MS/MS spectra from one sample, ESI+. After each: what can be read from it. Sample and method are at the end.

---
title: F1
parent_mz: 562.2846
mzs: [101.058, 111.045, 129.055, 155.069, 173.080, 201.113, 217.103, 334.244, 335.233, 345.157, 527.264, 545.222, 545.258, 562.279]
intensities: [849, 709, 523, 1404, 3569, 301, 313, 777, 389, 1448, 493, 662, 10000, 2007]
label: [null, "C6H7O2+", "C6H9O3+", null, "C8H13O4+", null, null, null, null, "C16H25O8+", null, null, "C26H41O12+", null]
Interpretation: Tentative composition C26H44NO12+. Estimated probability 0.69. RT 5.2 min.

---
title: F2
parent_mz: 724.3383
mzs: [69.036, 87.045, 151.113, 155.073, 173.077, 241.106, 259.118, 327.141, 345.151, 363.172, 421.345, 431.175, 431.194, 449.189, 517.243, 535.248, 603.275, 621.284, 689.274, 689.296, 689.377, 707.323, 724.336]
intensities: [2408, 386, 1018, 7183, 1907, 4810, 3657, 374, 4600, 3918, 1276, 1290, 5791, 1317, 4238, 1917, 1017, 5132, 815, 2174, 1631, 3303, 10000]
label: [null, "C4H7O2+", null, "C11H9N+•", null, "C12H17O5+", "C12H19O6+", null, null, "C27H23O+", null, "C16H31O13+", "C20H31O10+", null, null, null, null, null, null, null, null, null, "precursor"]
Interpretation: Ion formula C32H54NO17+; adduct and structure open. Class: Carboxylic acids and derivatives. A better scan would help confirm this. Estimated probability 0.95. RT 5.2 min.

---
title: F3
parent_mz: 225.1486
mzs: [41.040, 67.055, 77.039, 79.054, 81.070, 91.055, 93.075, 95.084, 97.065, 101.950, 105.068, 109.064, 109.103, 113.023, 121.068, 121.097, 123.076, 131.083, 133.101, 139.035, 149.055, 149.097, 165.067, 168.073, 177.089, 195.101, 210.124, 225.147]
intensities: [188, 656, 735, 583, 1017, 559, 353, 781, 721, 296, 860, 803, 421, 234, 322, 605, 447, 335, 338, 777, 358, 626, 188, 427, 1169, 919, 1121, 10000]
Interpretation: Fragments with one fitting formula: 149.097 C10H13O+, 133.101 C10H13+, 113.023 C5H5O3+, 91.055 C7H7+, 81.070 C6H9+, 79.054 C6H7+, 77.039 C6H5+, 67.055 C5H7+. RT 5.2 min.

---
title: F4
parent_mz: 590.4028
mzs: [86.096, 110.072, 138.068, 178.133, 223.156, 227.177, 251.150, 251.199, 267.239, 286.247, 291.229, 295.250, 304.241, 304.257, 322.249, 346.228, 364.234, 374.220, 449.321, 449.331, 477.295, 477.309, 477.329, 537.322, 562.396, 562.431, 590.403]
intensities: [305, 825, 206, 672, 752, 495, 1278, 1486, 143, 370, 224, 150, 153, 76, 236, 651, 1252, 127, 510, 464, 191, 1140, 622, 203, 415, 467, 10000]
label: ["C5H12N+", "C5H8N3+", "C8H10O2+•", "C10H16N3+", "C11H19N4O+", "C12H23N2O2+", "C12H19N4O2+", null, null, null, null, "C16H31N4O+", "C20H32O2+•", null, "C18H32N3O2+", null, "C18H30N5O3+", "C19H28N5O3+", "C23H41N6O3+", null, null, "C25H41N4O5+", "C25H43N5O4+•", null, null, null, "precursor"]
Interpretation: Likely formula C30H51N7O5 ([M+H]+, ion C30H52N7O5+). A better scan would help confirm this. Estimated probability 0.72. RT 5.2 min.

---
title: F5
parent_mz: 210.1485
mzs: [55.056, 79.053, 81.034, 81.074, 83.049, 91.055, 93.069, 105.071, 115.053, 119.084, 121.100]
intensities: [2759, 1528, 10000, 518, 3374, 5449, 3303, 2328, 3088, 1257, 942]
label: [null, "C6H7+", "C5H5O+", null, "C5H7O+", null, "C7H9+", null, null, null, null]
Interpretation: Ion formula C12H20NO2+; adduct and structure open. A better scan would help confirm this. Estimated probability 0.98. RT 5.2 min.

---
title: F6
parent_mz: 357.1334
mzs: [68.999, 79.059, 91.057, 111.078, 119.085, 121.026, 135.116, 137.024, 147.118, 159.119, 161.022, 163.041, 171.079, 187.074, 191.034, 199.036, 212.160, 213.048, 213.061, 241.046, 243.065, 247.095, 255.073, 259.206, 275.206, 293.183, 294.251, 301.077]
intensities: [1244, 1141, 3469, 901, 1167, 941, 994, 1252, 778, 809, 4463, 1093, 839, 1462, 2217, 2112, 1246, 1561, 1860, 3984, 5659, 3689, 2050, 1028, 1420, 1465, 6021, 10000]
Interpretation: Tentative composition C20H21O6+. Some main peaks are unassigned, so the spectrum may be mixed. RT 5.2 min.

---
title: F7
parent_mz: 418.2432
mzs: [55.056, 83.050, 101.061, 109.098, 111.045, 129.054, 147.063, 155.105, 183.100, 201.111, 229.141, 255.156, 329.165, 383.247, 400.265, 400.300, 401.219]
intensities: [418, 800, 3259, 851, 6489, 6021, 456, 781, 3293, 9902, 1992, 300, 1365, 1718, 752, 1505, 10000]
label: [null, "C5H7O+", "C5H9O2+", null, "C6H7O2+", "C6H9O3+", null, null, null, "C10H17O4+", null, null, null, null, null, null, "C20H33O8+"]
Interpretation: Tentative composition C20H36NO8+. A better scan would help confirm this. Estimated probability 0.88. RT 5.3 min.

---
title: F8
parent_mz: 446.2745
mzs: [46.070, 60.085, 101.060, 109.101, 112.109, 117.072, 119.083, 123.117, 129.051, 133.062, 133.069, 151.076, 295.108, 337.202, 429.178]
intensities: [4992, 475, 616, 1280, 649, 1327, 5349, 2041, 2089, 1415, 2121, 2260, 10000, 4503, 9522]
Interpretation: Fragments with one fitting formula: 123.117 C9H15+, 109.101 C8H13+. RT 5.3 min.

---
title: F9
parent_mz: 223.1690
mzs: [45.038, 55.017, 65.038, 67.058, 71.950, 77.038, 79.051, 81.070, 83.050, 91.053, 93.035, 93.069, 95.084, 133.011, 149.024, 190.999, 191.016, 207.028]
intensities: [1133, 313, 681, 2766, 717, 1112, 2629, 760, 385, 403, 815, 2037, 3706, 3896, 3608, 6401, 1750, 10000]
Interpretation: Tentative composition C14H23O2+. A better scan would help confirm this. Some main peaks are unassigned, so the spectrum may be mixed. RT 5.3 min.

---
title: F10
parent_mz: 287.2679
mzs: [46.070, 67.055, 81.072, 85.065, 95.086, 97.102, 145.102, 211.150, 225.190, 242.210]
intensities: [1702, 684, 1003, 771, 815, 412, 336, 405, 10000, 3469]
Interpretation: Mass differences fit C2H7N to 242.210. Fragments with one fitting formula: 67.055 C5H7+. RT 5.3 min.

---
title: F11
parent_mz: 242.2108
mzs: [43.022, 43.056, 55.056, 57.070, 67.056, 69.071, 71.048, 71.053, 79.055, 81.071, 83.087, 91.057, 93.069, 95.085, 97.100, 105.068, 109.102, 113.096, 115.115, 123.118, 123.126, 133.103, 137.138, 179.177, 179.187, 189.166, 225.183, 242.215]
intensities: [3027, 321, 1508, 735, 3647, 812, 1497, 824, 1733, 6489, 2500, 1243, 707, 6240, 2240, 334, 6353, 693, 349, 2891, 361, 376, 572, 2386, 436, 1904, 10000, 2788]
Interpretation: Tentative composition C14H28NO2+. This ion alone may not settle the call. RT 5.3 min.

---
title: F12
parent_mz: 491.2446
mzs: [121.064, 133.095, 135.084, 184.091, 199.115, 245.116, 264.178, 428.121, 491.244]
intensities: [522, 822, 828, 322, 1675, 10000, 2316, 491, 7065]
label: ["C8H9O+", null, null, null, null, "C15H17O3+", null, null, "precursor"]
Interpretation: Likely formula C30H34O6 ([M+H]+, ion C30H35O6+). A better scan would help confirm this. Estimated probability 0.88. RT 5.3 min.

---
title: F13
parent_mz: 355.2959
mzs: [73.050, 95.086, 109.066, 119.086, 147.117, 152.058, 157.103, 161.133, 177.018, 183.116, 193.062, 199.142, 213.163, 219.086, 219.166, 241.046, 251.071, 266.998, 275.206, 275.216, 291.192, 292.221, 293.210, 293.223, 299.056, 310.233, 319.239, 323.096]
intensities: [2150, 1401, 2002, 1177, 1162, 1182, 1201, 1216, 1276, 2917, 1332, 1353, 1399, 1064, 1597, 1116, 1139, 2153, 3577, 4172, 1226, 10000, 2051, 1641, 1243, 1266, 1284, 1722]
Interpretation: Fragments with one fitting formula: 161.133 C12H17+, 147.117 C11H15+, 119.086 C9H11+, 95.086 C7H11+. RT 5.3 min.

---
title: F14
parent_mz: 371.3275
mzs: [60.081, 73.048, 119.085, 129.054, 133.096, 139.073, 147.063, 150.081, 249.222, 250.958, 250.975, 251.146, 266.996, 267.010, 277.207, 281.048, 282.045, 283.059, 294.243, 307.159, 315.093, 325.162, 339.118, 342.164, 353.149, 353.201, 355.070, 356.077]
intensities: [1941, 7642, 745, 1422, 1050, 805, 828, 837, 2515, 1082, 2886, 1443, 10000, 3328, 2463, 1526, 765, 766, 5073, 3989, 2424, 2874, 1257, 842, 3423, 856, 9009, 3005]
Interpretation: Fragments with one fitting formula: 133.096 C5H13N2O2+, 119.085 C9H11+, 60.081 C3H10N+. RT 5.3 min.

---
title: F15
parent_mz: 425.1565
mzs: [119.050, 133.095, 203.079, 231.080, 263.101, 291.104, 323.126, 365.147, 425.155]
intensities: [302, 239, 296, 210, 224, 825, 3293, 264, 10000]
label: ["C8H7O+", null, null, null, null, null, null, null, "precursor"]
Interpretation: Likely formula C22H26O7 ([M+Na]+, ion C22H26NaO7+). This ion alone may not settle the call. Estimated probability 0.76. RT 5.3 min.

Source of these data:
Instrument: TripleTOF 5600
Run type: pooled QC
Method: positive mode, TripleTOF 5600
Dataset: Nitrogen deposition soil samples
Keywords: untargeted soil metabolomics
MassIVE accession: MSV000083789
